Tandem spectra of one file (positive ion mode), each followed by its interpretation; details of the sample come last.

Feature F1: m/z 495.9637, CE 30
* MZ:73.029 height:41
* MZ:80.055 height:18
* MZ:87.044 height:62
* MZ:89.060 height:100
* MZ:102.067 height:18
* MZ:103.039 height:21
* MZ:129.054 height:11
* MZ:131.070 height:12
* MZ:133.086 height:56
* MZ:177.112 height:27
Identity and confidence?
Fragments with one fitting formula: 133.086 C6H13O3+, 131.070 C6H11O3+, 129.054 C6H9O3+, 103.039 C4H7O3+, 89.060 C4H9O2+, 87.044 C4H7O2+, 73.029 C3H5O2+. No confident formula. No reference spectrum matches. The spectrum may be mixed. It comes off at 585 s.

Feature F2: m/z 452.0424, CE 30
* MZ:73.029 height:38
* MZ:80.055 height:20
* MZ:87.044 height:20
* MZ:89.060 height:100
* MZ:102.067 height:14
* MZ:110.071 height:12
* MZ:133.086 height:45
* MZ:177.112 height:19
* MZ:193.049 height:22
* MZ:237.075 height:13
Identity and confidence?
Fragments with one fitting formula: 133.086 C6H13O3+, 110.071 C5H8N3+, 89.060 C4H9O2+, 87.044 C4H7O2+, 73.029 C3H5O2+. No confident formula. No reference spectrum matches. The spectrum may be mixed. It comes off at 606 s.

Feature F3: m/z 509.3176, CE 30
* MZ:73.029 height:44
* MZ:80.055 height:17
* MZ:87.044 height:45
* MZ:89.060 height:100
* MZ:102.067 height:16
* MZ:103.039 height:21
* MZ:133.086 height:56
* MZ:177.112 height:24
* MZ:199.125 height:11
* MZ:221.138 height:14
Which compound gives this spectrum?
Fragments with one fitting formula: 133.086 C6H13O3+, 103.039 C4H7O3+, 89.060 C4H9O2+, 87.044 C4H7O2+, 73.029 C3H5O2+. No confident formula. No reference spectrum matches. The spectrum may be mixed. It comes off at 628 s.

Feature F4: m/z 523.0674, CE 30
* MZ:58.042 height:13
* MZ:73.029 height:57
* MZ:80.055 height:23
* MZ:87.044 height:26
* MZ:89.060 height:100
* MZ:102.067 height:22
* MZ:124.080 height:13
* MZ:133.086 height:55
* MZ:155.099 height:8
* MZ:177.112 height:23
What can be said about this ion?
Fragments with one fitting formula: 133.086 C6H13O3+, 89.060 C4H9O2+, 87.044 C4H7O2+, 73.029 C3H5O2+. No confident formula. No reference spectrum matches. The spectrum may be mixed. It comes off at 631 s.

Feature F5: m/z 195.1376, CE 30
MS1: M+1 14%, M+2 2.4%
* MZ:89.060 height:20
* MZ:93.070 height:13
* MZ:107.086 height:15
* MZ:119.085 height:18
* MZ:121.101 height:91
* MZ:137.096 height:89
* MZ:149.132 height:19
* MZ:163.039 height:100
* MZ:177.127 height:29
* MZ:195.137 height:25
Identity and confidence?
Ion formula C12H19O2+; adduct and structure open. Estimated probability 0.99. It comes off at 641 s.
Fragment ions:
  m/z 195.137 C12H19O2+ (precursor)
  m/z 177.127 C12H17O+ loss of H2O
  m/z 149.132 C11H17+ loss of CH2O2
  m/z 137.096 C9H13O+ loss of C3H6O
  m/z 121.101 C9H13+ loss of C3H6O2
  m/z 119.085 C9H11+ loss of C3H8O2
  m/z 107.086 C8H11+ loss of C4H8O2
  m/z 93.070 C7H9+

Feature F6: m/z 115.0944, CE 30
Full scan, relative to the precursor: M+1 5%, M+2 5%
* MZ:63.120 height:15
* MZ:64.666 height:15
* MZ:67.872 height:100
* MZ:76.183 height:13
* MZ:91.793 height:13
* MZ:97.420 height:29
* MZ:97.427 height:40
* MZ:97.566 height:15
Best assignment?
Best ion formula, uncertain: C6H12NO+. What was isolated is the M+1 isotope of that ion. It comes off at 646 s.

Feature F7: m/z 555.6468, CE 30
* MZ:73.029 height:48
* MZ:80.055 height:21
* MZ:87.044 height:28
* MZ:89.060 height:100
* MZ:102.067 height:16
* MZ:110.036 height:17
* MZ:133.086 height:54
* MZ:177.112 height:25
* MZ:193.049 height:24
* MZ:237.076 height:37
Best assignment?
Fragments with one fitting formula: 133.086 C6H13O3+, 89.060 C4H9O2+, 87.044 C4H7O2+, 73.029 C3H5O2+. No confident formula. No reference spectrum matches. The spectrum may be mixed. It comes off at 676 s.

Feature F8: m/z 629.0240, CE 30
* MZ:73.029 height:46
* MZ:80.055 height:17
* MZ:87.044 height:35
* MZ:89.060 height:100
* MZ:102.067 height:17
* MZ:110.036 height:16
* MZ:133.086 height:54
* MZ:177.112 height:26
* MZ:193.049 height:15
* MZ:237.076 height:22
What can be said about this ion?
Fragments with one fitting formula: 133.086 C6H13O3+, 89.060 C4H9O2+, 87.044 C4H7O2+, 73.029 C3H5O2+. No confident formula. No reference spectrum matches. The spectrum may be mixed. It comes off at 683 s.

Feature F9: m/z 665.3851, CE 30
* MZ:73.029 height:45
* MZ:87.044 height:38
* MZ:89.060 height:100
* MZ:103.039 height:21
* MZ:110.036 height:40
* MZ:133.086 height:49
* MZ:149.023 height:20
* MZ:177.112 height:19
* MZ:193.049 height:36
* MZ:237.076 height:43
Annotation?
Fragments with one fitting formula: 133.086 C6H13O3+, 103.039 C4H7O3+, 89.060 C4H9O2+, 87.044 C4H7O2+, 73.029 C3H5O2+. Formula candidates: C34H58NaO11+ (90% of fragment height). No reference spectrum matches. The spectrum may be mixed. It comes off at 686 s.

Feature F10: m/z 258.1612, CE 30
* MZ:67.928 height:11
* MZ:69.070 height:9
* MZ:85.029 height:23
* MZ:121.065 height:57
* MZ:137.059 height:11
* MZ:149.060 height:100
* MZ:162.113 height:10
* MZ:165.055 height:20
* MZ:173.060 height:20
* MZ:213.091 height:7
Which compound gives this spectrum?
Fragments with one fitting formula: 121.065 C8H9O+, 69.070 C5H9+. No confident formula. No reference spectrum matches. It comes off at 689 s.

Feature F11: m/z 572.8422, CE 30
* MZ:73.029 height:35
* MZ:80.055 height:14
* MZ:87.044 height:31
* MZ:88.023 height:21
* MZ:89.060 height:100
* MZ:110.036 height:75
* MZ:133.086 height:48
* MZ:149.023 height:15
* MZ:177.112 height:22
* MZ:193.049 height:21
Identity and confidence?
Fragments with one fitting formula: 133.086 C6H13O3+, 89.060 C4H9O2+, 87.044 C4H7O2+, 73.029 C3H5O2+. No confident formula. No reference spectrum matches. The spectrum may be mixed. It comes off at 692 s.

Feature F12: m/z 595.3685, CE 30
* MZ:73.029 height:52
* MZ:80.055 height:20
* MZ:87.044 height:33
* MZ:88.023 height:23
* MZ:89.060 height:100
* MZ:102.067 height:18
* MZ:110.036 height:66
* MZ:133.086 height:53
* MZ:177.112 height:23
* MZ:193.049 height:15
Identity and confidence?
Formula candidates: C29H55O12+ (83% of fragment height). Top candidate: [M+H]+ of C29H54O12. Assuming C29H55O12+: fragments: 193.049 C10H9O4+, 177.112 C8H17O4+, 133.086 C6H13O3+, 89.060 C4H9O2+, 87.044 C4H7O2+, 73.029 C3H5O2+. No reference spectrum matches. It comes off at 700 s.

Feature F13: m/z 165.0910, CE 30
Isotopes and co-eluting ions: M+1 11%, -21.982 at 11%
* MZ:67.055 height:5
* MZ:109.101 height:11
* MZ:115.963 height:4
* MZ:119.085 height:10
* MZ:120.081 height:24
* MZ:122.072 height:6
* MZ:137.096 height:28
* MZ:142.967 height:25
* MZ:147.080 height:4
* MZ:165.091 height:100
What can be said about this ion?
Precursor loses H2O to 147.080, CO to 137.096, CH2O2 to 119.085. Fragments with one fitting formula: 137.096 C9H13O+, 120.081 C8H10N+, 119.085 C9H11+, 109.101 C8H13+, 67.055 C5H7+. No confident formula. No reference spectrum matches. It comes off at 704 s.

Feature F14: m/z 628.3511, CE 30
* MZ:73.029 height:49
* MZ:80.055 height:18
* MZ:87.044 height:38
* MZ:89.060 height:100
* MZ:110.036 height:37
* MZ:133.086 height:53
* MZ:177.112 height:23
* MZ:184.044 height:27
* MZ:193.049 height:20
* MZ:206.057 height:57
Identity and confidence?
Fragments with one fitting formula: 133.086 C6H13O3+, 89.060 C4H9O2+, 87.044 C4H7O2+, 73.029 C3H5O2+. No confident formula. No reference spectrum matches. The spectrum may be mixed. It comes off at 718 s.

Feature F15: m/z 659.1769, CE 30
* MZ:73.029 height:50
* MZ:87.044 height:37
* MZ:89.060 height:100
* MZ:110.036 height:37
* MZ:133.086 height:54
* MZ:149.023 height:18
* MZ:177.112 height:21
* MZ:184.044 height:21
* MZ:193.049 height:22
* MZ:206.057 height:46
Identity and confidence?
Fragments with one fitting formula: 133.086 C6H13O3+, 89.060 C4H9O2+, 87.044 C4H7O2+, 73.029 C3H5O2+. Formula candidates: C35H31O13+ (84% of fragment height). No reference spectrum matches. It comes off at 719 s.

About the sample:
MS platform: Thermo Scientific Q Exactive Plus
